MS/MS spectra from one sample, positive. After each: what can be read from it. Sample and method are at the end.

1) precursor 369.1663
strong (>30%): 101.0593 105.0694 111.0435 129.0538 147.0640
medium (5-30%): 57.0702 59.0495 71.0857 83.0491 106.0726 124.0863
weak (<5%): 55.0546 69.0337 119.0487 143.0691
Tentative composition C22H25O5+. Another ion of the same compound would help confirm this. Confidence 0.59. RT 858 s.
Annotated peaks: 55.0546 C4H7+; 57.0702 C4H9+; 59.0495 C3H7O+; 71.0857 C5H11+; 83.0491 C5H7O+; 101.0593 C5H9O2+; 105.0694 C8H9+; 111.0435 C6H7O2+; 129.0538 C6H9O3+; 147.0640 C6H11O4+

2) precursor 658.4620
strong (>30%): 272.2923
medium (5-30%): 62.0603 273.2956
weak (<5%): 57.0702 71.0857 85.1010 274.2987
Formula candidates: C39H64NO7+ (70% of fragment height). If right, neutral C39H63NO7, [M+H]+. Under C39H64NO7+: fragment formulas: 272.2923 C17H38NO+, 71.0857 C5H11+, 62.0603 C2H8NO+. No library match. RT 858 s.

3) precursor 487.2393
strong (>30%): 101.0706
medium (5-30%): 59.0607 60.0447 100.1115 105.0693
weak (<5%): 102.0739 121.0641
Small ions: 105.0693 C8H9+, 101.0706 C4H9N2O+, 100.1115 C6H14N+, 60.0447 C2H6NO+, 59.0607 C2H7N2+. Formula candidates: C26H35N2O7+ (93% of fragment height). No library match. RT 859 s.

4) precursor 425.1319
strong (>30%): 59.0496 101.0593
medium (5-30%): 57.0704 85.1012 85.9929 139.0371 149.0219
Small ions: 101.0593 C5H9O2+, 85.1012 C6H13+. No confident formula. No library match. RT 859 s.

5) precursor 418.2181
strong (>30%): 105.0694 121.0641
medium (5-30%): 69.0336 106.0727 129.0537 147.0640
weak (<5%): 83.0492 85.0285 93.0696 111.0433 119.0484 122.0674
Likely formula C23H28O6 ([M+NH4]+, ion C23H32NO6+). Confidence 0.73. RT 859 s.
Ranked candidates for C23H28O6 [M+NH4]+: Cc1ccc(C2OC(C(O)CO)C3OC(c4ccc(C)cc4)OC(C)C3O2)cc1 (in silico), p=8%; Cc1ccc(C2COC3COC(c4ccc(C)cc4)OC3C(C(O)CO)O2)cc1, p=4%; Cc1ccc(C2OC3COC(c4ccc(C)c(C)c4)OC3C(C(O)CO)O2)cc1, p=4%; none of these, p=84%
Annotated peaks: 69.0336 C4H5O+; 93.0696 C7H9+; 105.0694 C8H9+; 111.0433 C6H7O2+; 121.0641 C8H9O+; 129.0537 C6H9O3+; 147.0640 C6H11O4+

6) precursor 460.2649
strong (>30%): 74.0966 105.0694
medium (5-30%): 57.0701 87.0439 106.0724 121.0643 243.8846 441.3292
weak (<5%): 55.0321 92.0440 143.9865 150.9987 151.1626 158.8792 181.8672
Small ions: 121.0643 C8H9O+, 105.0694 C8H9+, 87.0439 C4H7O2+, 74.0966 C4H12N+, 57.0701 C4H9+. No confident formula. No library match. RT 861 s.

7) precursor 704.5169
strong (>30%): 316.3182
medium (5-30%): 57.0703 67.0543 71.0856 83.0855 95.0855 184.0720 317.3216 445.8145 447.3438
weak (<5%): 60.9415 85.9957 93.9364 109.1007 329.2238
Likely formula C38H74NO8P ([M+H]+, ion C38H75NO8P+). Class: Glycerophospholipids. Confidence 0.81. RT 861 s.
Annotated peaks: 57.0703 C4H9+; 67.0543 C5H7+; 71.0856 C5H11+; 83.0855 C6H11+; 95.0855 C7H11+; 109.1007 C8H13+; 184.0720 C5H15NO4P+; 316.3182 C19H42NO2+; 329.2238 C25H29+

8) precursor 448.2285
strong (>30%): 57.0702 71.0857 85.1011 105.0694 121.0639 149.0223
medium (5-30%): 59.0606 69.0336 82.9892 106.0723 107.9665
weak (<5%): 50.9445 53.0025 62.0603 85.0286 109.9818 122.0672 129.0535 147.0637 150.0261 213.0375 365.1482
Small ions: 105.0694 C8H9+, 85.1011 C6H13+, 71.0857 C5H11+, 69.0336 C4H5O+, 59.0606 C2H7N2+, 57.0702 C4H9+. No confident formula. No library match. RT 861 s.

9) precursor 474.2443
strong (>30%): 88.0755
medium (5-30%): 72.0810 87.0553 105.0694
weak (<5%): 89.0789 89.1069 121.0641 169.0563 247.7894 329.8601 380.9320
Small ions: 105.0694 C8H9+, 88.0755 C4H10NO+, 87.0553 C3H7N2O+, 72.0810 C4H10N+. No confident formula. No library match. RT 861 s.

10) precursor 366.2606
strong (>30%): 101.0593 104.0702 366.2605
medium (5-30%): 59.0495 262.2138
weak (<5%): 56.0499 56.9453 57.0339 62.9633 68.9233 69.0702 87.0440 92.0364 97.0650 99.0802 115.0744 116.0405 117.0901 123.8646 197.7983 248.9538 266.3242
Formula candidates: C21H36NO4+ (76% of fragment height). Under C21H36NO4+: main product ions: 262.2138 C17H28NO+, 117.0901 C6H13O2+, 115.0744 C6H11O2+, 104.0702 C4H10NO2+, 101.0593 C5H9O2+, 97.0650 C6H9O+, 87.0440 C4H7O2+, 59.0495 C3H7O+, 57.0339 C3H5O+, 56.0499 C3H6N+. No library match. RT 862 s.

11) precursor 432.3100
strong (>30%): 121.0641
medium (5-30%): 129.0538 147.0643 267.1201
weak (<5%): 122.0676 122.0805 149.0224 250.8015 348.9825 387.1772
Small ions: 129.0538 C6H9O3+, 121.0641 C8H9O+. Formula candidates: C23H46NO4S+ (65% of fragment height). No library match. RT 862 s.

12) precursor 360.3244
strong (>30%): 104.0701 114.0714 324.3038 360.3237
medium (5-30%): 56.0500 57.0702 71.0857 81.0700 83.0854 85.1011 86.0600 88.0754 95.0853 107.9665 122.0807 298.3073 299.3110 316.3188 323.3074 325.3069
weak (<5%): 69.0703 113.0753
Neutral losses: 2 H2O to 324.3038. Small ions: 122.0807 C4H12NO3+, 104.0701 C4H10NO2+, 95.0853 C7H11+, 88.0754 C4H10NO+, 86.0600 C4H8NO+, 85.1011 C6H13+, 83.0854 C6H11+, 81.0700 C6H9+, 71.0857 C5H11+, 57.0702 C4H9+. No confident formula. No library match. RT 863 s.

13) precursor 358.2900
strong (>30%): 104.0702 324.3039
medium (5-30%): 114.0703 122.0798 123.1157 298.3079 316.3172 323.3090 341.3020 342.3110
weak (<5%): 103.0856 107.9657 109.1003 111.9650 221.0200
Neutral losses: H2S to 324.3039. Small ions: 123.1157 C9H15+, 122.0798 C4H12NO3+, 104.0702 C4H10NO2+. No confident formula. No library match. RT 863 s.

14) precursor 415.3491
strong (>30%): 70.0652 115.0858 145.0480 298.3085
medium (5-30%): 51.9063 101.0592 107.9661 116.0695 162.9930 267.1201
Likely formula C23H46N2O4 ([M+H]+, ion C23H47N2O4+). Confidence 0.74. RT 865 s.
Ranked candidates for C23H46N2O4 [M+H]+: 3-hydroxyoctadecanoyl ornithine, CCCCCCCCCCCCCCCC(O)CC(=O)NC(CCCN)C(=O)O, p=28%; CCCCCCCCCCCCCCCC(O)CC(=O)NCCCC(N)C(=O)O (in silico), p=3%; none of these, p=69%
Annotated peaks: 70.0652 C4H8N+; 101.0592 C5H9O2+; 115.0858 C5H11N2O+; 116.0695 C5H10NO2+; 145.0480 C6H9O4+; 298.3085 C19H40NO+

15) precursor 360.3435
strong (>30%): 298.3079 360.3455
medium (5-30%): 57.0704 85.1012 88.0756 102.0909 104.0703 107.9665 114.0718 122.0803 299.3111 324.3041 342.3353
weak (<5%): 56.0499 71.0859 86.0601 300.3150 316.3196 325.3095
Likely formula C21H45NO3 ([M+H]+, ion C21H46NO3+). Confidence 0.83. RT 866 s.
Ranked candidates for C21H45NO3 [M+H]+: CCCCCCCCCCCCCCCN(CCO)CCOCCO (in silico), p=21%; none of these, p=79%
Annotated peaks: 57.0704 C4H9+; 71.0859 C5H11+; 85.1012 C6H13+; 86.0601 C4H8NO+; 88.0756 C4H10NO+; 102.0909 C5H12NO+; 104.0703 C4H10NO2+; 122.0803 C4H12NO3+; 298.3079 C19H40NO+ loss of C2H6O2; 316.3196 C19H42NO2+ loss of C2H4O; 342.3353 C21H44NO2+ loss of H2O; 360.3455 C21H46NO3+ (precursor)

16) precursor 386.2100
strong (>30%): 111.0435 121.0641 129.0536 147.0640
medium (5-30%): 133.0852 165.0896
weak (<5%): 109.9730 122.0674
Small ions: 133.0852 C6H13O3+, 121.0641 C8H9O+, 111.0435 C6H7O2+. Formula candidates: C16H37NO5PS+ (92% of fragment height). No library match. RT 867 s.

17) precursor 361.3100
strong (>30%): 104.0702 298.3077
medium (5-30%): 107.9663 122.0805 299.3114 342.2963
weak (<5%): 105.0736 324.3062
Small ions: 122.0805 C4H12NO3+, 104.0702 C4H10NO2+. No confident formula. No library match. RT 868 s.

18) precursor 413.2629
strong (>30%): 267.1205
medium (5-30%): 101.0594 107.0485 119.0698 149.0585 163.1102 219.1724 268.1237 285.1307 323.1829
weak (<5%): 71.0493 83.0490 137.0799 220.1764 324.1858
Tentative composition C24H38NaO4+. This scan alone may not settle the call. Much of the strong signal is not assigned to this ion. RT 868 s.

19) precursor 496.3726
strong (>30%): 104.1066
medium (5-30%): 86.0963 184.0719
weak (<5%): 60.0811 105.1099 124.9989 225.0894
Probably LPC O-17:0, C25H54NO6P, as [M+H]+. Confidence 0.80. RT 870 s.
Annotated peaks: 86.0963 C5H12N+; 104.1066 C5H14NO+; 184.0719 C5H15NO4P+

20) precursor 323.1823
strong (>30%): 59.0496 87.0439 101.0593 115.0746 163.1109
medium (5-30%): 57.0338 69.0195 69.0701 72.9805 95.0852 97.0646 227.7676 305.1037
Tentative composition C18H27O5+. Another ion of the same compound would help confirm this. Confidence 0.56. RT 871 s.
Annotated peaks: 57.0338 C3H5O+; 59.0496 C3H7O+; 69.0701 C5H9+; 87.0439 C4H7O2+; 95.0852 C7H11+; 97.0646 C6H9O+; 101.0593 C5H9O2+; 115.0746 C6H11O2+; 163.1109 C11H15O+

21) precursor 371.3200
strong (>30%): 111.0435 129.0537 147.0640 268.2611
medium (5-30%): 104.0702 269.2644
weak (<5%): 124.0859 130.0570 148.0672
Small ions: 111.0435 C6H7O2+, 104.0702 C4H10NO2+. No confident formula. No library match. RT 874 s.

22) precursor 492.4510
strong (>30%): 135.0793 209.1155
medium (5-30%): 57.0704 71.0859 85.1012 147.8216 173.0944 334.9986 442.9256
Small ions: 85.1012 C6H13+, 71.0859 C5H11+. No confident formula. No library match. RT 878 s.

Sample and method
Sample origin: Theonella swinhoei
Acquired on: Q Exactive
Strain: yellow chemotype
Data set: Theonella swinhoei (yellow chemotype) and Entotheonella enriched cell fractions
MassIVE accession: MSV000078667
